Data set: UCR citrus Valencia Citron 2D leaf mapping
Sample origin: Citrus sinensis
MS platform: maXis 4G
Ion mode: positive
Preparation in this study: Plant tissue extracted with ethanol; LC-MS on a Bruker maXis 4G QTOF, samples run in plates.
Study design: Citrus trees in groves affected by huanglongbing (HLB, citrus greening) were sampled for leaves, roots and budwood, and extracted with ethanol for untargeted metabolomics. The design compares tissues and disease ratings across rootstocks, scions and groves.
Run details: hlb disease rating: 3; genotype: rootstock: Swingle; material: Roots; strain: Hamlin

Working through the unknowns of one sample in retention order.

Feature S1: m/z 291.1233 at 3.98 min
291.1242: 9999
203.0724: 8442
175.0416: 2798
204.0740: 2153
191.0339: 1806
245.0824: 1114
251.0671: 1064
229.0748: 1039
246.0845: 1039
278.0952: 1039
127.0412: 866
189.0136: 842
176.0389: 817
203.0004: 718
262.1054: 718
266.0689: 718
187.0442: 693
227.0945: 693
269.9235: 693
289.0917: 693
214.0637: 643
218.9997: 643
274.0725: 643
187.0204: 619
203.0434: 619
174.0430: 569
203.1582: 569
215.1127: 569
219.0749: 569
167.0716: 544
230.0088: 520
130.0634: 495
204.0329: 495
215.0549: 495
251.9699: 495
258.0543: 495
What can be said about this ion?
Ion formula probably C16H19O5+. Much of the strong signal is not assigned to this ion.

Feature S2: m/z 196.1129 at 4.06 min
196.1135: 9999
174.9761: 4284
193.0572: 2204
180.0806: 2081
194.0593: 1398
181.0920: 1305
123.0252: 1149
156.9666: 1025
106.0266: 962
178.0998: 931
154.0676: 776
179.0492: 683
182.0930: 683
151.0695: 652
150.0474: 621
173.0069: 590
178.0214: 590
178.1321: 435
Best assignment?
Composition C14H14N+; not identified further. May be an in-source fragment.

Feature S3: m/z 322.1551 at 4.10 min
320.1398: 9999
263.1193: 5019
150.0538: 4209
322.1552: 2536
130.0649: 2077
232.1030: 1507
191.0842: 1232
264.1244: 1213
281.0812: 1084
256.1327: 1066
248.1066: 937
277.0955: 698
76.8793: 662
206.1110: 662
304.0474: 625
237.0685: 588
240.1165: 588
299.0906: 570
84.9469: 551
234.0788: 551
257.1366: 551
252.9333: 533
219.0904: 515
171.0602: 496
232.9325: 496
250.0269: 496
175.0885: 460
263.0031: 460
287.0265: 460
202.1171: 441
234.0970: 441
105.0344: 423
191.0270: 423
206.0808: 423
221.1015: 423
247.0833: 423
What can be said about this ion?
Ion formula probably C19H20N3O2+. A better scan would help confirm this.

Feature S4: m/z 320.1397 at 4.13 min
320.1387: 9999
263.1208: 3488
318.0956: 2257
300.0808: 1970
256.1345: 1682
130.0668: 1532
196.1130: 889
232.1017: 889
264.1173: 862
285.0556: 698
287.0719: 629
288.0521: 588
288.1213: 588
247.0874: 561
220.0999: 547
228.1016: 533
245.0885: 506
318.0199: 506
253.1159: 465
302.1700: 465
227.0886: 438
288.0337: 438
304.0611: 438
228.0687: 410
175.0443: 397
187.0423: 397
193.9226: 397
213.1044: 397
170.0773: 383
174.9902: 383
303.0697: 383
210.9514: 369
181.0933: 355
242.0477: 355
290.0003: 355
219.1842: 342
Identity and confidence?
Ion formula probably C19H18N3O2+. A better scan would help confirm this.

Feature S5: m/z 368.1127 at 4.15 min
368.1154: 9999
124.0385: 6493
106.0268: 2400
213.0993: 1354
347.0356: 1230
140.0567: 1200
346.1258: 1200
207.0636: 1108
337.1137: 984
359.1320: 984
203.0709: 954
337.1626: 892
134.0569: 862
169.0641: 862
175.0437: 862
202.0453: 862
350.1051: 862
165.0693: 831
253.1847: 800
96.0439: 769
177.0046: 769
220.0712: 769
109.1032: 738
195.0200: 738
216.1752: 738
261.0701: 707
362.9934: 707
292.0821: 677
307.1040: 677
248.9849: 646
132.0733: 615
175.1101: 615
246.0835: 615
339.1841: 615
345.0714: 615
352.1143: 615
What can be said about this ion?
No confident match or formula.

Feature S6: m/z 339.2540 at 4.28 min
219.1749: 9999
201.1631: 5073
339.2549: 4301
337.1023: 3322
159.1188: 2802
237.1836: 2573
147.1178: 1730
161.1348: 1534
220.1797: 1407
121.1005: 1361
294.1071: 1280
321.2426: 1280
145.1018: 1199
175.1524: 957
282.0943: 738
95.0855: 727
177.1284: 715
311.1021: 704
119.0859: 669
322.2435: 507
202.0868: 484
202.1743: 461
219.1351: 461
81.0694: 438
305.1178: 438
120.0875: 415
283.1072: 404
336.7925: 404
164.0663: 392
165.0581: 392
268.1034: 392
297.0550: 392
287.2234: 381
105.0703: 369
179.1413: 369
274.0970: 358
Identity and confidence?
Ion formula probably C20H35O4+. A better scan would help confirm this.

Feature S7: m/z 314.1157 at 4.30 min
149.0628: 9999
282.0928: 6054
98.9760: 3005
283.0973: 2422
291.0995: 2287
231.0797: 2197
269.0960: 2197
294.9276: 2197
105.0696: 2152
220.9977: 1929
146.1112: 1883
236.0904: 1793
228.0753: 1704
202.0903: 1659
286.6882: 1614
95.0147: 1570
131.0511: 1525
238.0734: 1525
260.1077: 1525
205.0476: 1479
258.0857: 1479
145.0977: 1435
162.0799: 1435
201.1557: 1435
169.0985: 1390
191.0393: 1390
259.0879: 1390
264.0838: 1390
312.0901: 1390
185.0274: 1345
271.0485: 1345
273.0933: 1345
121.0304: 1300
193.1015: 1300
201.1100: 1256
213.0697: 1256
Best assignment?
By mass alone: 145.0977 C6H13N2O2+, 105.0696 C8H9+.

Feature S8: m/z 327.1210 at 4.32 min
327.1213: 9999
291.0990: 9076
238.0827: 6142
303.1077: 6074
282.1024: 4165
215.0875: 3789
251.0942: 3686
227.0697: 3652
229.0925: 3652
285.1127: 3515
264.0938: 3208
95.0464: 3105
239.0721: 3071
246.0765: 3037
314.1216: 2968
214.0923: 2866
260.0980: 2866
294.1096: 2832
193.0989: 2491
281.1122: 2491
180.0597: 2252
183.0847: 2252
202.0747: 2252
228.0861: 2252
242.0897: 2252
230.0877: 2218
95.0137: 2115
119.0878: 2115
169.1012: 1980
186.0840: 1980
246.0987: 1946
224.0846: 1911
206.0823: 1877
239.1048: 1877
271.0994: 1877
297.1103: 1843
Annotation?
Ion formula probably C17H20NaO5+.

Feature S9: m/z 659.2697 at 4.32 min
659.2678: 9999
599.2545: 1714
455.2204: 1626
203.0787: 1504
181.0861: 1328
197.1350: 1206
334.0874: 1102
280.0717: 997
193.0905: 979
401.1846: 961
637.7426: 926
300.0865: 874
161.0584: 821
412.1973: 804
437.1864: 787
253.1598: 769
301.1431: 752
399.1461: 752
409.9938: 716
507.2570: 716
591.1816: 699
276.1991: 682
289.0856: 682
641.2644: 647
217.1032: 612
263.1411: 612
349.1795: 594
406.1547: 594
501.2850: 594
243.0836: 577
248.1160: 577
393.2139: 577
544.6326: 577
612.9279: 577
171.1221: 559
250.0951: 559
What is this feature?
Composition C32H44NaO13+; not identified further. This ion alone may not settle the call.

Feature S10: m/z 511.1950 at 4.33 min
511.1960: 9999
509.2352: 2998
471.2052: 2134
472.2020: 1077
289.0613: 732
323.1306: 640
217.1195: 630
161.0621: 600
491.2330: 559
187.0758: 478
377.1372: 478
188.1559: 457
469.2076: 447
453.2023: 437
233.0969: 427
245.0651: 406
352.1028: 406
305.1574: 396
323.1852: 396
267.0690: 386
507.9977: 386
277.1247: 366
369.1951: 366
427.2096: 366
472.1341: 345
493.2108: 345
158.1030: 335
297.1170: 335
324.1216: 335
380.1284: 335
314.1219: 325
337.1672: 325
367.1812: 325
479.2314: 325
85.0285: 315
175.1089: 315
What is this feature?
Ion formula probably C26H32NaO9+.

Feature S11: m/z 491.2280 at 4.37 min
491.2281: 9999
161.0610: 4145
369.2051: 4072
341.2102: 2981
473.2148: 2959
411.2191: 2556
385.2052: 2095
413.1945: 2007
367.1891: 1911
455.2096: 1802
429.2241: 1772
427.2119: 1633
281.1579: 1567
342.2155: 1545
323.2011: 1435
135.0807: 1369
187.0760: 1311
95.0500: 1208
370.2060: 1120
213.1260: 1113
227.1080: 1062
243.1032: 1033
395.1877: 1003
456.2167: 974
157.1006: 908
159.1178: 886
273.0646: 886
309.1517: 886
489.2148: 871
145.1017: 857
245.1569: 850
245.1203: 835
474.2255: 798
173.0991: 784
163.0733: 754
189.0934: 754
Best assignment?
Ion formula probably C26H35O9+. A better scan would help confirm this.

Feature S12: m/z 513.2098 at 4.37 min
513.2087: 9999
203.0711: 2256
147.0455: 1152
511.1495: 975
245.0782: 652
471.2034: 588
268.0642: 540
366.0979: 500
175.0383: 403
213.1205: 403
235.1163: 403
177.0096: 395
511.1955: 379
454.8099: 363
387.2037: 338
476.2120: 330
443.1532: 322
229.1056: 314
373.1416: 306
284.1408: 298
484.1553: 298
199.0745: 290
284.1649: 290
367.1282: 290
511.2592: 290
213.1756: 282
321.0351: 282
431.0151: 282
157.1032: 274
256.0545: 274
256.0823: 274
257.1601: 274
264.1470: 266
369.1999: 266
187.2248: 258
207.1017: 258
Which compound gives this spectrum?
Ion formula probably C26H34NaO9+. This ion alone may not settle the call.

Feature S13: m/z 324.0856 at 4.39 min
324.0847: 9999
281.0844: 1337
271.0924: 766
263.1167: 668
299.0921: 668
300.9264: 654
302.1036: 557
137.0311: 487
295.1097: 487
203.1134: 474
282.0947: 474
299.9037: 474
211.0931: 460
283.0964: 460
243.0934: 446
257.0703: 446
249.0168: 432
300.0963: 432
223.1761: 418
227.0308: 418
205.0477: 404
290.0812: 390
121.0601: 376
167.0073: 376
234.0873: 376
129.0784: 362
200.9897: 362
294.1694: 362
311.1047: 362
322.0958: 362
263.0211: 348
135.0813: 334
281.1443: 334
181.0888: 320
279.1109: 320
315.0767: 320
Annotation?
Composition C16H15NNaO5+; not identified further. This ion alone may not settle the call.

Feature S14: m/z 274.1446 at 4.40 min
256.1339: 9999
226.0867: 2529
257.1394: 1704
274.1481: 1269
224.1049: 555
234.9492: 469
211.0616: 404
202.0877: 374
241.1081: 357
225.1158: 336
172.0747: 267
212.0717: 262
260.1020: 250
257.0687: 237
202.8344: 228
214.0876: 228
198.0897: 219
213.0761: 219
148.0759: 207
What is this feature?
Likely formula C16H19NO3 ([M+H]+, ion C16H20NO3+). A better scan would help confirm this.
Peak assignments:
m/z 226.0867 C14H12NO2+ (loss of C2H8O)
m/z 256.1339 C16H18NO2+ (loss of H2O)

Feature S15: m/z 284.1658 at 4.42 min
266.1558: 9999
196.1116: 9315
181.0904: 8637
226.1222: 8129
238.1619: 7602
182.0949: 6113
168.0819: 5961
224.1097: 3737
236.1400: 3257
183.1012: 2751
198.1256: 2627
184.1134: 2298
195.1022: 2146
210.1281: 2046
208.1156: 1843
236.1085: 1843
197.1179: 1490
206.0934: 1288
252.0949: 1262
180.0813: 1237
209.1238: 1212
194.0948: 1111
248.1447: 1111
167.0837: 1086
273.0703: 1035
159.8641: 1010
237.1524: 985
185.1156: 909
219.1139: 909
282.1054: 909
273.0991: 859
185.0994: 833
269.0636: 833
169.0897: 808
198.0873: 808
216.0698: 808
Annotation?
Composition C18H22NO2+; not identified further. A better scan would help confirm this.

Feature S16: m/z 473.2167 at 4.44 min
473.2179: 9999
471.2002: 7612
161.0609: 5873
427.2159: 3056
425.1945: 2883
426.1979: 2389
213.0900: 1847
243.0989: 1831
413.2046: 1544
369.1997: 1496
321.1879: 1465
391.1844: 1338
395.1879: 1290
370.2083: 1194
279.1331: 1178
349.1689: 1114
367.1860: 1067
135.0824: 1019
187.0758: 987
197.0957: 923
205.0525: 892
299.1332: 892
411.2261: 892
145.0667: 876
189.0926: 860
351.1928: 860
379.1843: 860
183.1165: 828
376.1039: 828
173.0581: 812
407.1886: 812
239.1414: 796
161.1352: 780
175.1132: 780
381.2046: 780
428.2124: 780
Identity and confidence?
Ion formula probably C26H33O8+. A better scan would help confirm this.
